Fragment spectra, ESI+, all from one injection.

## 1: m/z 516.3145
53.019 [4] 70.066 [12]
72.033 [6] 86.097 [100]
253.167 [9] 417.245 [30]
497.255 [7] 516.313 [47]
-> Ion C22H42N7O7+, likely [M+H]+ of C22H41N7O7; structure open. A better scan would help confirm this. RT = 164 s.
Assigned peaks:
  m/z 70.066 C4H8N+
  m/z 86.097 C5H12N+
  m/z 417.245 C17H33N6O6+ loss of C5H9NO
  m/z 516.313 C22H42N7O7+ (precursor)

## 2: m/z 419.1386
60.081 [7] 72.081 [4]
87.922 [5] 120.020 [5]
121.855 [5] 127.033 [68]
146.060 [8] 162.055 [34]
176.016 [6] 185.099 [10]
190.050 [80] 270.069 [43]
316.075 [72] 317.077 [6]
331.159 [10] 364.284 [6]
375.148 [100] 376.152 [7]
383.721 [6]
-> Neutral losses: CO2 to 375.148. Formula candidates: C19H23N4O5S+ (82% of fragment height). If right, neutral C19H22N4O5S, [M+H]+. Assuming C19H23N4O5S+: assigned ions: 375.148 C18H23N4O3S+, 331.159 C17H23N4OS+, 316.075 C15H14N3O3S+, 270.069 C14H12N3OS+, 190.050 C10H8NO3+, 185.099 C10H17OS+, 176.016 C9H6NOS+, 162.055 C9H8NO2+, 146.060 C9H8NO+, 127.033 C5H7N2S+, 72.081 C4H10N+, 60.081 C3H10N+. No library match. RT = 35 s

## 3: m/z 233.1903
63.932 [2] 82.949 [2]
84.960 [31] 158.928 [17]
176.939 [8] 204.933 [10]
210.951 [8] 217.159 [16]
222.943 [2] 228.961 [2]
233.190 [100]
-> Tentative composition C16H25O+. A better scan would help confirm this. RT = 253 s

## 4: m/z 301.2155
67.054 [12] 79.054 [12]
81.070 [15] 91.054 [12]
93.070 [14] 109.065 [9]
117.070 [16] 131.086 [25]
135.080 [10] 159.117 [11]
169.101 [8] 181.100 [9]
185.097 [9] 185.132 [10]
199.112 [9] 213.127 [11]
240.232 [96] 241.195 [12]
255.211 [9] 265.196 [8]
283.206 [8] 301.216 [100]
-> Tentative composition C20H29O2+. RT = 303 s.
Assigned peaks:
  m/z 67.054 C5H7+
  m/z 79.054 C6H7+
  m/z 81.070 C6H9+
  m/z 91.054 C7H7+
  m/z 93.070 C7H9+
  m/z 109.065 C7H9O+
  m/z 117.070 C9H9+
  m/z 131.086 C10H11+
  m/z 135.080 C9H11O+
  m/z 159.117 C12H15+
  m/z 169.101 C13H13+
  m/z 185.097 C13H13O+
  m/z 199.112 C14H15O+
  m/z 213.127 C15H17O+ loss of C5H12O
  m/z 241.195 C18H25+ loss of C2H4O2
  m/z 255.211 C19H27+ loss of CH2O2
  m/z 265.196 C20H25+ loss of 2 H2O
  m/z 283.206 C20H27O+ loss of H2O
  m/z 301.216 C20H29O2+ (precursor)

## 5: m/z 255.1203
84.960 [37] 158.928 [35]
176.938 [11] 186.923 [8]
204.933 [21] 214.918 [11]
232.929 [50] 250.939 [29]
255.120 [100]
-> Reads as inorganic or metal-containing ion. RT = 164 s

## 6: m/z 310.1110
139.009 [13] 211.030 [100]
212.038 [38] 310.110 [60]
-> Formula candidates: C15H20NO4S+ (90% of fragment height). If right, neutral C15H19NO4S, [M+H]+. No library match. RT = 200 s

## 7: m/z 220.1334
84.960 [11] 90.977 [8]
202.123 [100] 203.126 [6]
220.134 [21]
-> Ion C13H18NO2+, likely [M+H]+ of C13H17NO2; structure open. RT = 244 s.
Assigned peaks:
  m/z 202.123 C13H16NO+ loss of H2O
  m/z 220.134 C13H18NO2+ (precursor)

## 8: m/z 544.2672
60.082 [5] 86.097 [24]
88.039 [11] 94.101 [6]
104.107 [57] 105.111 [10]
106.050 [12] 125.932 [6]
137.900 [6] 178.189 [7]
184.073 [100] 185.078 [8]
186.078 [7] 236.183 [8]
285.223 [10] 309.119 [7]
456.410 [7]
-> Tentatively the lipid LPS 20:5 (C26H42NO9P, [M+H]+). A better scan would help confirm this. RT = 308 s.
Assigned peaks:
  m/z 60.082 C3H10N+
  m/z 86.097 C5H12N+
  m/z 88.039 C3H6NO2+
  m/z 104.107 C5H14NO+
  m/z 106.050 C3H8NO3+
  m/z 184.073 C5H15NO4P+
  m/z 285.223 C20H29O+

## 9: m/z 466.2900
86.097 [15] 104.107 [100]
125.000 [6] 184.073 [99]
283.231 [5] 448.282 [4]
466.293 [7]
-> By mass alone: 104.107 C5H14NO+, 86.097 C5H12N+. Often a marker: 104.107 (choline); isomers are possible. Formula candidates: C24H40N3O6+ (74% of fragment height). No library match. RT = 315 s

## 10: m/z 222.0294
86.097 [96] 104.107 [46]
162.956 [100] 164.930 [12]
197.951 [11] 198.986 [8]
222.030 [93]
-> [M+K]+ of C5H14NO4P, probably Phosphocholine, C[N+](C)(C)CCOP(=O)([O-])O. RT = 16 s.
Ranked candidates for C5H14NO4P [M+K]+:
  0.89 Phosphocholine, C[N+](C)(C)CCOP(=O)([O-])O
  0.11 not listed
Assigned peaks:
  m/z 86.097 C5H12N+
  m/z 104.107 C5H14NO+ choline
  m/z 162.956 C2H5KO4P+ loss of C3H9N
  m/z 222.030 C5H14KNO4P+ (precursor)

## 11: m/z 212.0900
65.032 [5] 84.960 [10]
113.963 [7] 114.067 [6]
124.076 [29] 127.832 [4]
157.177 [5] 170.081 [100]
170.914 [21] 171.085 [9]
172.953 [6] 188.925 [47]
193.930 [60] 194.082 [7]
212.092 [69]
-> Ion C10H14NO4+, likely [M+H]+ of C10H13NO4; structure open. RT = 38 s.
Assigned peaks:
  m/z 124.076 C7H10NO+ loss of C3H4O3
  m/z 170.081 C8H12NO3+ loss of C2H2O
  m/z 194.082 C10H12NO3+ loss of H2O
  m/z 212.092 C10H14NO4+ (precursor)

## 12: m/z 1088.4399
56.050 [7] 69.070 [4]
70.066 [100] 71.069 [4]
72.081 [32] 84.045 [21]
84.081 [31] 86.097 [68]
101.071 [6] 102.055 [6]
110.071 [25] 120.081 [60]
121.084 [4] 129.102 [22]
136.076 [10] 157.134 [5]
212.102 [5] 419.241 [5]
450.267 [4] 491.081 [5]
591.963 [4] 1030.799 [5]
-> By mass alone: 136.076 C8H10NO+, 129.102 C6H13N2O+, 120.081 C8H10N+, 110.071 C5H8N3+, 102.055 C4H8NO2+, 101.071 C4H9N2O+, 86.097 C5H12N+, 84.081 C5H10N+, 84.045 C4H6NO+, 72.081 C4H10N+, 70.066 C4H8N+, 56.050 C3H6N+. Often a marker: 120.081 (phenylalanine immonium), 110.071 (histidine immonium), 86.097 (leucine or isoleucine immonium); isomers are possible. No confident formula. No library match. RT = 283 s

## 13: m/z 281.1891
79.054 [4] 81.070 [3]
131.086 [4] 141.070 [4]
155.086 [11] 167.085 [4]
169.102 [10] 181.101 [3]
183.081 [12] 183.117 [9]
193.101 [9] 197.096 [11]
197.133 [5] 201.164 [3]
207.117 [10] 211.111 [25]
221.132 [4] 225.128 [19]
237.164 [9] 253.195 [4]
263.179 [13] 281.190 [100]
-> [M+H-2H2O]+ of C20H28O3; a weak lead is 15-deoxy-PGJ2, CCCCCC=CC=C1C(=O)C=CC1CC=CCCCC(=O)O or something close to it. RT = 270 s.
Ranked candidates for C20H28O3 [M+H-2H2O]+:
  0.21 15-deoxy-PGJ2, CCCCCC=CC=C1C(=O)C=CC1CC=CCCCC(=O)O
  0.79 not listed
Assigned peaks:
  m/z 79.054 C6H7+
  m/z 81.070 C6H9+
  m/z 131.086 C10H11+
  m/z 141.070 C11H9+
  m/z 155.086 C12H11+
  m/z 167.085 C13H11+
  m/z 169.102 C13H13+
  m/z 181.101 C14H13+
  m/z 183.081 C13H11O+ loss of C7H14
  m/z 183.117 C14H15+ loss of C6H10O
  m/z 193.101 C15H13+ loss of C5H12O
  m/z 197.096 C14H13O+ loss of C6H12
  m/z 197.133 C15H17+ loss of C5H8O
  m/z 201.164 C15H21+ loss of C5H4O
  m/z 207.117 C16H15+ loss of C4H10O
  m/z 211.111 C15H15O+ loss of C5H10
  m/z 221.132 C17H17+ loss of C3H8O
  m/z 225.128 C16H17O+ loss of C4H8
  m/z 237.164 C18H21+ loss of C2H4O
  m/z 253.195 C19H25+ loss of CO
  m/z 263.179 C20H23+ loss of H2O
  m/z 281.190 C20H25O+ (precursor)

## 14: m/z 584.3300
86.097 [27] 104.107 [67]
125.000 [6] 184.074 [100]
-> By mass alone: 104.107 C5H14NO+, 86.097 C5H12N+. Often a marker: 104.107 (choline); isomers are possible. No confident formula. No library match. RT = 306 s

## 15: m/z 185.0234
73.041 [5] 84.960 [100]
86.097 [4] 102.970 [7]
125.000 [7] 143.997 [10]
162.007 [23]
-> Reads as calcium adduct ion (CaC5H9N2O3+). RT = 266 s

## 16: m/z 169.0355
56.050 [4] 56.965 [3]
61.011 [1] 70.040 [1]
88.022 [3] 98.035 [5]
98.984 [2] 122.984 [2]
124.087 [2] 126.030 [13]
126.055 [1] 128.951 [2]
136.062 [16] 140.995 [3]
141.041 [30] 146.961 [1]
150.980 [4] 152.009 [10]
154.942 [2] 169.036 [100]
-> [M+H]+ of C5H4N4O3, probably Uric acid, O=c1[nH]c(=O)c2[nH]c(O)nc2[nH]1. A better scan would help confirm this. RT = 19 s.
Ranked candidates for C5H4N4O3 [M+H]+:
  0.78 Uric acid, O=c1[nH]c(=O)c2[nH]c(O)nc2[nH]1
  0.22 not listed
Assigned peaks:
  m/z 98.035 C3H4N3O+ loss of C2HNO2
  m/z 126.030 C4H4N3O2+ loss of HNCO
  m/z 141.041 C4H5N4O2+ loss of CO
  m/z 169.036 C5H5N4O3+ (precursor)

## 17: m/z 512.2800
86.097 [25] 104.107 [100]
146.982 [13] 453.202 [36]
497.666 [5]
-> By mass alone: 104.107 C5H14NO+, 86.097 C5H12N+. Often a marker: 104.107 (choline), 86.097 (leucine or isoleucine immonium); isomers are possible. No confident formula. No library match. RT = 320 s

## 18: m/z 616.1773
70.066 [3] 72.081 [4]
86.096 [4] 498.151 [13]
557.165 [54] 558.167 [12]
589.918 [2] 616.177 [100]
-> By mass alone: 86.096 C5H12N+, 72.081 C4H10N+, 70.066 C4H8N+. No confident formula. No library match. RT = 322 s

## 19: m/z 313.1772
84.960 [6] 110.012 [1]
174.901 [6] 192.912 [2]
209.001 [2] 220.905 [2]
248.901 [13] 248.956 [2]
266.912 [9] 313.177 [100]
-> Composition C18H26NaO3+; not identified further. This ion alone may not settle the call. RT = 311 s

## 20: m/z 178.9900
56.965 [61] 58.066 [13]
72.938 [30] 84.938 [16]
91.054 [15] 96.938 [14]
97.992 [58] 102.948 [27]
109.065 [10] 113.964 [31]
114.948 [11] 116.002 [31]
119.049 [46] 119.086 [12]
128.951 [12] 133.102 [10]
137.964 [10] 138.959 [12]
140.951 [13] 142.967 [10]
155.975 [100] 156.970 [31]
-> Reads as inorganic or metal-containing ion. RT = 313 s

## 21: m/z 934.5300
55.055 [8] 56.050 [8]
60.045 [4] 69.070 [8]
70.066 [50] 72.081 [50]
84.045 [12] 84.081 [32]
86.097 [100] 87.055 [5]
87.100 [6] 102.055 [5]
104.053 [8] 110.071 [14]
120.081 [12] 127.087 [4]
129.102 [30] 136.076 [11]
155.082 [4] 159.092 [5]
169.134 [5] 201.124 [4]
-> By mass alone: 169.134 C9H17N2O+, 136.076 C8H10NO+, 129.102 C6H13N2O+, 120.081 C8H10N+, 110.071 C5H8N3+, 102.055 C4H8NO2+, 87.055 C3H7N2O+, 86.097 C5H12N+, 84.081 C5H10N+, 84.045 C4H6NO+, 72.081 C4H10N+, 70.066 C4H8N+, 69.070 C5H9+, 56.050 C3H6N+, 55.055 C4H7+. Often a marker: 86.097 (leucine or isoleucine immonium), 84.081 (lysine or pipecolate immonium), 70.066 (proline immonium); isomers are possible. No confident formula. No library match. RT = 323 s

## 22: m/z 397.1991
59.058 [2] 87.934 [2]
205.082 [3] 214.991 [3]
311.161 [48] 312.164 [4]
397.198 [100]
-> Tentative composition C22H30NaO5+. RT = 327 s.
Assigned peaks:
  m/z 311.161 C18H24NaO3+ loss of C4H6O2
  m/z 397.198 C22H30NaO5+ (precursor)

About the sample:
Organism or sample type: Mus musculus
Acquired on: Q Exactive
Study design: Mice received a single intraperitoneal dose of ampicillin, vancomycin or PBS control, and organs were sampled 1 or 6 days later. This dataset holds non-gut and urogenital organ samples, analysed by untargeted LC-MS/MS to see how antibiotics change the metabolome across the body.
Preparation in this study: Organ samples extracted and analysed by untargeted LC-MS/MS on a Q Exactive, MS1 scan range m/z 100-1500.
Run details: sex: female
Dataset: ABX 3D Mouse Plates 22-28
Keywords: 3DMouse
MassIVE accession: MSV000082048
